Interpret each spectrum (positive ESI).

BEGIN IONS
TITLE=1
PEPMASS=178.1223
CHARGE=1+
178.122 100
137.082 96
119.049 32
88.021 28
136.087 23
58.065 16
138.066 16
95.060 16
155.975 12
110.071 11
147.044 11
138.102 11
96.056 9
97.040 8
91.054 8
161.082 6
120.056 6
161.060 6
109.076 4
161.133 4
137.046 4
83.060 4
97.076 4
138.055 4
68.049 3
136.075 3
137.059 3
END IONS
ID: Tentative composition C11H16NO+. Much of the strong signal is not assigned to this ion. It comes off at 9.6 min.

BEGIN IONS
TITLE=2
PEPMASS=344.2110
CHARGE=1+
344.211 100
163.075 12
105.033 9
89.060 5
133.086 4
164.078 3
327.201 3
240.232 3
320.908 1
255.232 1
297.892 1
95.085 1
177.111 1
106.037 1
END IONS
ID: Low-mass fragments fit 133.086 C6H13O3+, 95.085 C7H11+, 89.060 C4H9O2+. Possible markers: 133.086 (polyethylene glycol unit), 89.060 (polyethylene glycol unit). No confident formula. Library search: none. It comes off at 9.6 min.

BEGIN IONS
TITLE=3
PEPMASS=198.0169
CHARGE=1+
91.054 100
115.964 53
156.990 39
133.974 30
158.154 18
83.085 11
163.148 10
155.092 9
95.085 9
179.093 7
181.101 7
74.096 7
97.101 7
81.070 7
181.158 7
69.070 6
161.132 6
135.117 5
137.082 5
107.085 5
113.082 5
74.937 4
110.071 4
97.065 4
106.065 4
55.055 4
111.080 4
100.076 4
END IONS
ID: No confident formula. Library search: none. It comes off at 9.6 min.

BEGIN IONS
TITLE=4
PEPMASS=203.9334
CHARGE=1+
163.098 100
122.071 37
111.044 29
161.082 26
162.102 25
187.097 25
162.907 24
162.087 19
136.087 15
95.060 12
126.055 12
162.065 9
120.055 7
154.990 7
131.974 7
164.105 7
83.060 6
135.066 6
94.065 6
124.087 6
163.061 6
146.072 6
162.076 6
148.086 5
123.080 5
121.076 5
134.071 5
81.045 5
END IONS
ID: No confident formula. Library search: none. It comes off at 9.6 min.

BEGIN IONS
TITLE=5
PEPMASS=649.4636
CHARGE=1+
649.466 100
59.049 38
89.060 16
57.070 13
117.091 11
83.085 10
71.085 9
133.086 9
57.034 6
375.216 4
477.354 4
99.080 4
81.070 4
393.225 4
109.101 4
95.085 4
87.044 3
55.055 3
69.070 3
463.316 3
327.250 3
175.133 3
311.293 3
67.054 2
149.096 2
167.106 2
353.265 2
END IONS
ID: Likely formula C36H66O8 ([M+Na]+, ion C36H66NaO8+). A better scan would help confirm this. Estimated probability 0.87. It comes off at 9.6 min.
Peak formulas, by exact mass: 649.466 = C36H66NaO8+ (precursor); 477.354 = C27H50NaO5+; 393.225 = C20H34NaO6+; 353.265 = C19H38NaO4+; 327.250 = C17H36NaO4+; 311.293 = C20H39O2+; 175.133 = C9H19O3+; 167.106 = C10H15O2+; 149.096 = C10H13O+; 117.091 = C6H13O2+; 109.101 = C8H13+; 99.080 = C6H11O+; 95.085 = C7H11+; 87.044 = C4H7O2+; 83.085 = C6H11+; 81.070 = C6H9+; 71.085 = C5H11+; 69.070 = C5H9+; 67.054 = C5H7+; 59.049 = C3H7O+; 57.070 = C4H9+; 57.034 = C3H5O+; 55.055 = C4H7+

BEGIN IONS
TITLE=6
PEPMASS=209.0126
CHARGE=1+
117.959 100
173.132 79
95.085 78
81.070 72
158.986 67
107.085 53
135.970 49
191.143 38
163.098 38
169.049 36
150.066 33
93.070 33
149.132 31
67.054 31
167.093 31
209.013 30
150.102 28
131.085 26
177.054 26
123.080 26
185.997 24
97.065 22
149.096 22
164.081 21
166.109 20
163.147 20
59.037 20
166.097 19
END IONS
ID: Low-mass fragments fit 67.054 C5H7+. No confident formula. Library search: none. It comes off at 9.7 min.

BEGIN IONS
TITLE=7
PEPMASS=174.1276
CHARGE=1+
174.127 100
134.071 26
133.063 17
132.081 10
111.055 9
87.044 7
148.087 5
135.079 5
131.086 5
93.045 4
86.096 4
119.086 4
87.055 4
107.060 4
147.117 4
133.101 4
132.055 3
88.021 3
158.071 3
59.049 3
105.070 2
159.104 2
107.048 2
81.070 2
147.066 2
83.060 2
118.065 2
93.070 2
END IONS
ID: Tentative composition C12H16N+. It comes off at 9.7 min.

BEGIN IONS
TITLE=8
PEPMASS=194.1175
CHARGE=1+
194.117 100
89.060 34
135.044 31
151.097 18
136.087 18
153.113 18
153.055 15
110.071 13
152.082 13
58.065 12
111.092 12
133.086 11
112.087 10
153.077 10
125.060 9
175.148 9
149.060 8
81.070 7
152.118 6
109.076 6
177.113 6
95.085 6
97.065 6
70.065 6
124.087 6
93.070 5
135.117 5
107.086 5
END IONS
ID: Likely formula C11H15NO2 ([M+H]+, ion C11H16NO2+). It comes off at 9.7 min.

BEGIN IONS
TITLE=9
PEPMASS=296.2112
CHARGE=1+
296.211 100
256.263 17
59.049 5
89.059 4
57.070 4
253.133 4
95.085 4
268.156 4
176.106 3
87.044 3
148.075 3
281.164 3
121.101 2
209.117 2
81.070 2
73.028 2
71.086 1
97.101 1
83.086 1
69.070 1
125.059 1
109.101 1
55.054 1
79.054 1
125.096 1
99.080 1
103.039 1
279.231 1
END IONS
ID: Low-mass fragments fit 121.101 C9H13+, 109.101 C8H13+, 97.101 C7H13+, 95.085 C7H11+, 89.059 C4H9O2+, 87.044 C4H7O2+, 83.086 C6H11+, 81.070 C6H9+, 79.054 C6H7+, 73.028 C3H5O2+, 71.086 C5H11+, 69.070 C5H9+, 59.049 C3H7O+, 57.070 C4H9+, 55.054 C4H7+. Possible markers: 89.059 (polyethylene glycol unit). No confident formula. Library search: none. It comes off at 9.7 min.

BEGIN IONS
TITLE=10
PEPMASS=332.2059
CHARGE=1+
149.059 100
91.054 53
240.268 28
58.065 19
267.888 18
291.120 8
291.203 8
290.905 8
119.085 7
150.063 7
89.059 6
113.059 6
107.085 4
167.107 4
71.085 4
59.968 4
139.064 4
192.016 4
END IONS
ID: Tentative composition C16H30NO6+. This spectrum alone may not be enough to confirm it. Estimated probability 0.63. It comes off at 9.8 min.
Peak formulas, by exact mass: 167.107 = C10H15O2+; 149.059 = C9H9O2+; 119.085 = C9H11+; 113.059 = C6H9O2+; 107.085 = C8H11+; 91.054 = C7H7+; 89.059 = C4H9O2+; 58.065 = C3H8N+

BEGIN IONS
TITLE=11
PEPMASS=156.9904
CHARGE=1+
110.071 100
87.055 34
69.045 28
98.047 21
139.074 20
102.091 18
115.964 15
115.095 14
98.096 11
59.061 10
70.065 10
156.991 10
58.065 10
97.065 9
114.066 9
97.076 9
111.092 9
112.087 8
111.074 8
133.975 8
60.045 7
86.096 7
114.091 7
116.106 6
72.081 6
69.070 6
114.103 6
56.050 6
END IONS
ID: No confident formula. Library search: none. It comes off at 9.8 min.

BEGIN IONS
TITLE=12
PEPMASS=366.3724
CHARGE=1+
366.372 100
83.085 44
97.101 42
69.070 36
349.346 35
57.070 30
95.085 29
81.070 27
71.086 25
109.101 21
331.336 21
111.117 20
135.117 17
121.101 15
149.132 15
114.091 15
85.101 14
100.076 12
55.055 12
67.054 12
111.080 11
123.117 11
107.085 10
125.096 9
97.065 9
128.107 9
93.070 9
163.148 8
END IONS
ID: Likely formula C24H47NO ([M+H]+, ion C24H48NO+). Estimated probability 0.95. It comes off at 9.8 min.
Peak formulas, by exact mass: 366.372 = C24H48NO+ (precursor); 349.346 = C24H45O+ (NH3 lost); 331.336 = C24H43+ (H2O + NH3 lost); 163.148 = C12H19+; 149.132 = C11H17+; 135.117 = C10H15+; 128.107 = C7H14NO+; 125.096 = C8H13O+; 123.117 = C9H15+; 121.101 = C9H13+; 114.091 = C6H12NO+; 111.117 = C8H15+; 111.080 = C7H11O+; 109.101 = C8H13+; 107.085 = C8H11+; 100.076 = C5H10NO+; 97.101 = C7H13+; 97.065 = C6H9O+; 95.085 = C7H11+; 93.070 = C7H9+; 85.101 = C6H13+; 83.085 = C6H11+; 81.070 = C6H9+; 71.086 = C5H11+; 69.070 = C5H9+; 67.054 = C5H7+; 57.070 = C4H9+; 55.055 = C4H7+

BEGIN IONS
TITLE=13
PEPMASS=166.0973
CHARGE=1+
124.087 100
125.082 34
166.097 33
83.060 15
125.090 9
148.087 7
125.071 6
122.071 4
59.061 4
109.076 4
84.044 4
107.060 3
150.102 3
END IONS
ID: Likely formula C8H11N3O ([M+H]+, ion C8H12N3O+). Estimated probability 0.90. It comes off at 9.8 min.
Peak formulas, by exact mass: 166.097 = C8H12N3O+ (precursor); 148.087 = C8H10N3+ (H2O lost); 125.071 = C6H9N2O+ (C2H3N lost); 124.087 = C6H10N3+ (C2H2O lost); 122.071 = C6H8N3+ (C2H4O lost); 83.060 = C4H7N2+ (C4H5NO lost); 59.061 = C2H7N2+
Candidates for C8H11N3O [M+H]+, with the chance of each: N-(2,5-dimethylpyrimidin-4-yl)acetamide, CC(=O)Nc1nc(C)ncc1C (in silico), p=0.09; CC(=O)Nc1cnc(C)nc1C (in silico), p=0.04; CC(=O)Nc1nc(C)cnc1C (in silico), p=0.04; something else, p=0.83

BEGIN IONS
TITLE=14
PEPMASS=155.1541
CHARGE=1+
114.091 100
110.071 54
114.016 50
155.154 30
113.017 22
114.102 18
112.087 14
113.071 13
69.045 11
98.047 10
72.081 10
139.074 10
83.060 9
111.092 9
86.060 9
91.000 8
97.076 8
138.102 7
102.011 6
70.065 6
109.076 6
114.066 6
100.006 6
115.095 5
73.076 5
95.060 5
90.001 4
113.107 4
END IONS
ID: Low-mass fragments fit 111.092 C6H11N2+, 97.076 C5H9N2+, 83.060 C4H7N2+, 73.076 C3H9N2+, 72.081 C4H10N+, 70.065 C4H8N+, 69.045 C3H5N2+. No confident formula. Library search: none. It comes off at 9.8 min.

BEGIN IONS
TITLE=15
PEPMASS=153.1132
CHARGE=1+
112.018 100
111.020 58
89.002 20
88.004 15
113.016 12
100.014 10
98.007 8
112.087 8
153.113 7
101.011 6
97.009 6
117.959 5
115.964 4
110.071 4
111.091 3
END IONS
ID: Ion formula C7H13N4+; adduct and structure open. A better scan would help confirm this. Much of the strong signal is not assigned to this ion. It comes off at 9.9 min.

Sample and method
Source given for the study: built environment
Acquired on: Q Exactive
Preparation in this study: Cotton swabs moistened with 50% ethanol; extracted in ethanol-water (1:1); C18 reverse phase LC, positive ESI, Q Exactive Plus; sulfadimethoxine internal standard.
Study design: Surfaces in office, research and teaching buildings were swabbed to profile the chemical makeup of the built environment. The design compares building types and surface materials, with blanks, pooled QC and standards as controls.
Setting: office building
Method: C18 positive ESI Q Exactive Plus
Material: wood surface swab
Extract: 50% ethanol
Surface location: couch_Rarmrest
Data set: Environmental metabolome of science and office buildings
Tags: built environment
